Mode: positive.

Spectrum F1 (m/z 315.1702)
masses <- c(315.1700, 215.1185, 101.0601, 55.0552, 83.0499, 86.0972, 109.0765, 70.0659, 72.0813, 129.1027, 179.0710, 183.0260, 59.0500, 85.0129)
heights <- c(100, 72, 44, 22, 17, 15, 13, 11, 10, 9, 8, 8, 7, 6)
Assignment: Tentative composition C18H23N2O3+. Observed at 143 s.
Peak formulas, by exact mass: 55.0552 = C4H7+ | 59.0500 = C3H7O+ | 70.0659 = C4H8N+ | 72.0813 = C4H10N+ | 83.0499 = C5H7O+ | 86.0972 = C5H12N+ | 101.0601 = C5H9O2+ | 109.0765 = C6H9N2+ | 129.1027 = C6H13N2O+ | 179.0710 = C10H11O3+ | 215.1185 = C13H15N2O+ | 315.1700 = C18H23N2O3+ (precursor)

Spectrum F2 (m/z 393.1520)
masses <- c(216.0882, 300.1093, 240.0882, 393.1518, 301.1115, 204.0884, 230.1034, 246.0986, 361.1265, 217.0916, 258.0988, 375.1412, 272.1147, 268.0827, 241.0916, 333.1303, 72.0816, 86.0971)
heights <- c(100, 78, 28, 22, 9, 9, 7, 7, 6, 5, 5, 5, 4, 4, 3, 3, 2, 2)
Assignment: Tentatively COC(=O)NC(C(=O)OC)C(O)Cc1c(C)nc2n(C)c3nc[nH]c3c(=O)n12 (C16H20N6O6, [M+H]+). Likely class: Carboxylic acids and derivatives. Observed at 145 s.
Peak formulas, by exact mass: 204.0884 = C9H10N5O+ | 216.0882 = C10H10N5O+ | 240.0882 = C12H10N5O+ | 272.1147 = C13H14N5O2+ | 300.1093 = C14H14N5O3+ | 361.1265 = C15H17N6O5+ | 375.1412 = C16H19N6O5+ | 393.1518 = C16H21N6O6+ (precursor)
Candidates for C16H20N6O6 [M+H]+, with the chance of each: COC(=O)NC(C(=O)OC)C(O)Cc1c(C)nc2n(C)c3nc[nH]c3c(=O)n12 0.67 | COC(=O)NC(CC(O)c1c(C)nc2n(C)c3nc[nH]c3c(=O)n12)C(=O)OC (in silico) 0.03 | something else 0.30

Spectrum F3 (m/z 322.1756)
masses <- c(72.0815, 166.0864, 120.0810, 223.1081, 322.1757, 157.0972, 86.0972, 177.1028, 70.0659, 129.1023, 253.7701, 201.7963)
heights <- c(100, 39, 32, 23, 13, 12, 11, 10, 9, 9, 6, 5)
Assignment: Tentatively Val-Gly-Phe, CC(C)C(N)C(=O)NCC(=O)NC(Cc1ccccc1)C(=O)O or a related isomer (C16H23N3O4, [M+H]+). Likely class: Polypeptides. Observed at 146 s.
Peak formulas, by exact mass: 70.0659 = C4H8N+ | 72.0815 = C4H10N+ | 86.0972 = C5H12N+ | 120.0810 = C8H10N+ | 129.1023 = C6H13N2O+ | 157.0972 = C7H13N2O2+ | 166.0864 = C9H12NO2+ | 177.1028 = C10H13N2O+ | 223.1081 = C11H15N2O3+ | 322.1757 = C16H24N3O4+ (precursor)
Candidates for C16H23N3O4 [M+H]+, with the chance of each: Val-Gly-Phe, CC(C)C(N)C(=O)NCC(=O)NC(Cc1ccccc1)C(=O)O 0.66 | something else 0.34

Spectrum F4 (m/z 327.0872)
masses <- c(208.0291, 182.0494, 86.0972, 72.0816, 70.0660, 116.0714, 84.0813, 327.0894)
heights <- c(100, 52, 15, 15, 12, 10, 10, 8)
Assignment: Tentatively CSc1nc(NC(=O)NC(C(=O)O)C(C)O)c2[nH]cnc2n1 (C11H14N6O4S, [M+H]+). Observed at 146 s.
Peak formulas, by exact mass: 70.0660 = C4H8N+ | 72.0816 = C4H10N+ | 84.0813 = C5H10N+ | 86.0972 = C5H12N+ | 116.0714 = C5H10NO2+ | 208.0291 = C7H6N5OS+ | 327.0894 = C11H15N6O4S+ (precursor)
Candidates for C11H14N6O4S [M+H]+, with the chance of each: CSc1nc(NC(=O)NC(C(=O)O)C(C)O)c2[nH]cnc2n1 0.56 | something else 0.44

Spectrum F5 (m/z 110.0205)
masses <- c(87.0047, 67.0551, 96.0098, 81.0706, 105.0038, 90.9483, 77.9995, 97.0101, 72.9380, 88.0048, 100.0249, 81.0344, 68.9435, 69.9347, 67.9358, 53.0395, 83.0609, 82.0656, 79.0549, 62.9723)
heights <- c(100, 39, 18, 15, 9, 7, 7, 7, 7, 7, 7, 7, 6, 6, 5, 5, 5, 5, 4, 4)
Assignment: Reads as magnesium adduct ion (MgC2H4N3O+). This scan alone may not settle the call. Observed at 147 s.

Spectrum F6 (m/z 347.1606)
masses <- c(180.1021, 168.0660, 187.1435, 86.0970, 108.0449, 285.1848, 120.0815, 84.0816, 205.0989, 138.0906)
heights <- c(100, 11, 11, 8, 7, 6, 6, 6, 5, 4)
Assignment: Low-mass fragments fit 168.0660 C8H10NO3+, 120.0815 C8H10N+, 108.0449 C6H6NO+, 86.0970 C5H12N+, 84.0816 C5H10N+. Observed at 149 s.

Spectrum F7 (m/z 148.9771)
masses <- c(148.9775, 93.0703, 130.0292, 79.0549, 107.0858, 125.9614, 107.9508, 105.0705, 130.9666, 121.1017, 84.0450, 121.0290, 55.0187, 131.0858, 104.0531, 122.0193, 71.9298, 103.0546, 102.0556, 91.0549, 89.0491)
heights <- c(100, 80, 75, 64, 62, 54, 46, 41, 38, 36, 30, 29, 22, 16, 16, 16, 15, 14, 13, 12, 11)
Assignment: Reads as iron adduct ion (FeC2H7NO3+). This scan alone may not settle the call. Observed at 152 s.

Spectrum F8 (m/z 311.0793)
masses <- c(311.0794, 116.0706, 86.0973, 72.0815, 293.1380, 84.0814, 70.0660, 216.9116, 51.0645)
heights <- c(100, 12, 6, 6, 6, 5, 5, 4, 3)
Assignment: Tentative composition C15H16KN2O3+. Another ion of the same compound would help confirm this. Observed at 152 s.
Peak formulas, by exact mass: 70.0660 = C4H8N+ | 72.0815 = C4H10N+ | 84.0814 = C5H10N+ | 86.0973 = C5H12N+ | 116.0706 = C5H10NO2+ | 311.0794 = C15H16KN2O3+ (precursor)

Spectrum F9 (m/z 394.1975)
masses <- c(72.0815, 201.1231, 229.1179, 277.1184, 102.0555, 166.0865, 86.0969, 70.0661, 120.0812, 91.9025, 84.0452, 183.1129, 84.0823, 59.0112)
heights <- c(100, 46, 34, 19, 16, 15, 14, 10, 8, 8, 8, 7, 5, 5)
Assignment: [M+H]+ of C19H27N3O6; probably Val-Glu-Phe, CC(C)C(N)C(=O)NC(CCC(=O)O)C(=O)NC(Cc1ccccc1)C(=O)O or a near isomer. Likely class: Carboxylic acids and derivatives. Observed at 153 s.
Peak formulas, by exact mass: 70.0661 = C4H8N+ | 72.0815 = C4H10N+ | 84.0452 = C4H6NO+ | 86.0969 = C5H12N+ | 102.0555 = C4H8NO2+ | 120.0812 = C8H10N+ | 166.0865 = C9H12NO2+ | 183.1129 = C9H15N2O2+ | 201.1231 = C9H17N2O3+ | 229.1179 = C10H17N2O4+ | 277.1184 = C14H17N2O4+
Candidates for C19H27N3O6 [M+H]+, with the chance of each: Val-Glu-Phe, CC(C)C(N)C(=O)NC(CCC(=O)O)C(=O)NC(Cc1ccccc1)C(=O)O 0.70 | something else 0.30

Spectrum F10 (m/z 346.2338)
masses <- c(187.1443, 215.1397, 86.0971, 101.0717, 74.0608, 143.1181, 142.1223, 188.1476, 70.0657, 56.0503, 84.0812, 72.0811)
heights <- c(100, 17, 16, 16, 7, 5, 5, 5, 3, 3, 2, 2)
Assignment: Tentatively Thr-Leu-Ile, CCC(C)C(NC(=O)C(CC(C)C)NC(=O)C(N)C(C)O)C(=O)O or a related isomer (C16H31N3O5, [M+H]+). Likely class: Polypeptides. Observed at 154 s.
Peak formulas, by exact mass: 74.0608 = C3H8NO+ | 86.0971 = C5H12N+ | 101.0717 = C4H9N2O+ | 142.1223 = C8H16NO+ | 143.1181 = C7H15N2O+ | 187.1443 = C9H19N2O2+ | 215.1397 = C10H19N2O3+
Candidates for C16H31N3O5 [M+H]+, with the chance of each: Thr-Ile-Ile, CCC(C)C(NC(=O)C(NC(=O)C(N)C(C)O)C(C)CC)C(=O)O 0.13 | Thr-Ile-Leu, CCC(C)C(NC(=O)C(N)C(C)O)C(=O)NC(CC(C)C)C(=O)O 0.07 | Thr-Leu-Ile, CCC(C)C(NC(=O)C(CC(C)C)NC(=O)C(N)C(C)O)C(=O)O 0.05 | something else 0.75

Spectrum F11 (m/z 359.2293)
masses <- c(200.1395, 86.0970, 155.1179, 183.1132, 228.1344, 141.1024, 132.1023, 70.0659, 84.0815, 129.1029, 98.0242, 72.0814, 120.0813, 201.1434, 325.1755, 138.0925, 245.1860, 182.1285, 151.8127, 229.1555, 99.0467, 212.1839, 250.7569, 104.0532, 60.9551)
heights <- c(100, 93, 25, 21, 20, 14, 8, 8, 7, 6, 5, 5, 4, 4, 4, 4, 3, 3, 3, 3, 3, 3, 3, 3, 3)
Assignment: Tentatively Asn-Ile-Leu, CCC(C)C(NC(=O)C(N)CC(N)=O)C(=O)NC(CC(C)C)C(=O)O or a related isomer (C16H30N4O5, [M+H]+). Likely class: Polypeptides. Observed at 155 s.
Peak formulas, by exact mass: 70.0659 = C4H8N+ | 72.0814 = C4H10N+ | 84.0815 = C5H10N+ | 86.0970 = C5H12N+ | 98.0242 = C4H4NO2+ | 120.0813 = C8H10N+ | 129.1029 = C6H13N2O+ | 132.1023 = C6H14NO2+ | 141.1024 = C7H13N2O+ | 155.1179 = C8H15N2O+ | 183.1132 = C9H15N2O2+ | 200.1395 = C9H18N3O2+ | 228.1344 = C10H18N3O3+

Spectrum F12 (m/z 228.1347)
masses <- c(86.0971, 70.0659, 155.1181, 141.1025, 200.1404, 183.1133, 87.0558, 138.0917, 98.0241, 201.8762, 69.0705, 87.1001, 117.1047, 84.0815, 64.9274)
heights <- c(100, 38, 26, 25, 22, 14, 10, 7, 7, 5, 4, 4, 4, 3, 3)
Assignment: Precursor loses CO to 200.1404, CH3NO to 183.1133. Tentative formulas, best first: C10H18N3O3+ (score 0.60, explains 86%). Top candidate: [M+H]+ of C10H17N3O3. Assuming C10H18N3O3+: fragments: 200.1404 C9H18N3O2+, 183.1133 C9H15N2O2+, 155.1181 C8H15N2O+, 141.1025 C7H13N2O+, 138.0917 C8H12NO+, 98.0241 C4H4NO2+, 87.0558 C3H7N2O+, 86.0971 C5H12N+, 70.0659 C4H8N+, 69.0705 C5H9+. Observed at 155 s.

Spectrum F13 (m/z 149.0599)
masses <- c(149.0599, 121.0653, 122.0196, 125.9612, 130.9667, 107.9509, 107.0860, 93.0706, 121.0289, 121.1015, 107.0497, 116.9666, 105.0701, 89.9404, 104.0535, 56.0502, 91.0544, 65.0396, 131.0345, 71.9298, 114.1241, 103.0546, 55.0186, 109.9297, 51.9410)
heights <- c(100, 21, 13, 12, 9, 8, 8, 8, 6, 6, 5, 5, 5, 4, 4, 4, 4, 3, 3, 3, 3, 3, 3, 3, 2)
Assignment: Ion formula C9H9O2+; adduct and structure open. Observed at 156 s.

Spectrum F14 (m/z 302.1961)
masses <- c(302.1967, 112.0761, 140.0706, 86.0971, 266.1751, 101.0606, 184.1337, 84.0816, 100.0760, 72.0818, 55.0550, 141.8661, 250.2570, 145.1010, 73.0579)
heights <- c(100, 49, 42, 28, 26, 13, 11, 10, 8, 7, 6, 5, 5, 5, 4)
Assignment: Ion C15H28NO5+, likely [M+H]+ of C15H27NO5; structure open. Observed at 156 s.
Peak formulas, by exact mass: 55.0550 = C4H7+ | 72.0818 = C4H10N+ | 84.0816 = C5H10N+ | 86.0971 = C5H12N+ | 100.0760 = C5H10NO+ | 101.0606 = C5H9O2+ | 112.0761 = C6H10NO+ | 140.0706 = C7H10NO2+ | 145.1010 = C11H13+ | 184.1337 = C10H18NO2+ | 266.1751 = C15H24NO3+ | 302.1967 = C15H28NO5+ (precursor)

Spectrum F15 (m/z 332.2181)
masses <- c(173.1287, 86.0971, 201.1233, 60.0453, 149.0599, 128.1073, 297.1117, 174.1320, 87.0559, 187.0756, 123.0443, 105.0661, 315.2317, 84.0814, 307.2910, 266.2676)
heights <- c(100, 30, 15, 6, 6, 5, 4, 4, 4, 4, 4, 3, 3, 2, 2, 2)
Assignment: Tentatively Ser-Ile-Leu, CCC(C)C(NC(=O)C(N)CO)C(=O)NC(CC(C)C)C(=O)O or a related isomer (C15H29N3O5, [M+H]+). Likely class: Carboxylic acids and derivatives. Observed at 157 s.
Peak formulas, by exact mass: 60.0453 = C2H6NO+ | 86.0971 = C5H12N+ | 128.1073 = C7H14NO+ | 149.0599 = C9H9O2+ | 173.1287 = C8H17N2O2+ | 201.1233 = C9H17N2O3+
Candidates for C15H29N3O5 [M+H]+, with the chance of each: Ser-Ile-Ile, CCC(C)C(NC(=O)C(NC(=O)C(N)CO)C(C)CC)C(=O)O 0.16 | Ser-Ile-Leu, CCC(C)C(NC(=O)C(N)CO)C(=O)NC(CC(C)C)C(=O)O 0.10 | Ser-Leu-Leu, CC(C)CC(NC(=O)C(CC(C)C)NC(=O)C(N)CO)C(=O)O 0.04 | Ser-Leu-Ile, CCC(C)C(NC(=O)C(CC(C)C)NC(=O)C(N)CO)C(=O)O 0.04 | something else 0.66

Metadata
Organism or sample type: Rattus norvegicus
Instrument: Q Exactive
Preparation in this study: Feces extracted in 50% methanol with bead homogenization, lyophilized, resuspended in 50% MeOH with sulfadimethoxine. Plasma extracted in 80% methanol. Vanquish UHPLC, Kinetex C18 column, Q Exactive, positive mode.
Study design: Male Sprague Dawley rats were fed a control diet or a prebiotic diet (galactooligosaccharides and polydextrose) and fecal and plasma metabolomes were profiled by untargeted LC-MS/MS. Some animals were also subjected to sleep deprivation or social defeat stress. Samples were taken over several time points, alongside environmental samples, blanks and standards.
Run details: strain: Sprague Dawley; time: time point 4; method: C18 reverse phase, positive mode, Q Exactive; extract: methanol-water methanol-water (1:1); latitude and longitude as deposited: 42.06 N, 87.67 W; sleep: sleep deprivation; treatment: control diet; material: feces
Study: ONR Primary - Stool and Plasma
